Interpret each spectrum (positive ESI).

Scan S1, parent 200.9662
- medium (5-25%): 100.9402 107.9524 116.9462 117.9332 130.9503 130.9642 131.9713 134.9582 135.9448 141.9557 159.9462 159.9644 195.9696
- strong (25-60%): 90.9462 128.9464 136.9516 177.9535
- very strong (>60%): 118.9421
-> Reads as inorganic or metal-containing ion. This scan alone may not settle the call. Estimated probability 0.74. Elutes at 901 s.

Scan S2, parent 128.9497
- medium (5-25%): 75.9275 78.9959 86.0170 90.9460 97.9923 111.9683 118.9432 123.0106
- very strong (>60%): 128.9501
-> Tentative composition C2H3Cl2O2+. This scan alone may not settle the call. Elutes at 894 s.

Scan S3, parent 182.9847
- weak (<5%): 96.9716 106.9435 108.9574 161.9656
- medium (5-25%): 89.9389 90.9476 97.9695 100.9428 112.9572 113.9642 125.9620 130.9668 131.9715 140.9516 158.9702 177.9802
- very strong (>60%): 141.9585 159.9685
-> Reads as inorganic or metal-containing ion. Estimated probability 0.80. Elutes at 896 s.

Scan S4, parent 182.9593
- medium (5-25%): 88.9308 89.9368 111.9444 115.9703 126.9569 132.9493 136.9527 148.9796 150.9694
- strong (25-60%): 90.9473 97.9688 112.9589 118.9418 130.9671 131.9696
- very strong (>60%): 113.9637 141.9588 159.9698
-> Mass differences fit CH2O2 to 136.9527, CH2O2 + H2O to 118.9418. Elutes at 899 s.

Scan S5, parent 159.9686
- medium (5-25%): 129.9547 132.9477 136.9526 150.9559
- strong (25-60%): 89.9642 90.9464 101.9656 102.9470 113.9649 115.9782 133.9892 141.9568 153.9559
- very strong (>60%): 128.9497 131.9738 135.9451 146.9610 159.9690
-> Reads as inorganic or metal-containing ion. Estimated probability 0.80. Elutes at 895 s.

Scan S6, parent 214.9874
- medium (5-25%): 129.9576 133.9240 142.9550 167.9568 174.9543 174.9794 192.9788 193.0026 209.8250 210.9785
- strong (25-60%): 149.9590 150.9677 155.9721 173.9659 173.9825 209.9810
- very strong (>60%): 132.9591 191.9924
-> Reads as inorganic or metal-containing ion. This scan alone may not settle the call. Estimated probability 0.78. Elutes at 896 s.

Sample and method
Mass spectrometer: maXis 4G
This injection: run type: blank
Study: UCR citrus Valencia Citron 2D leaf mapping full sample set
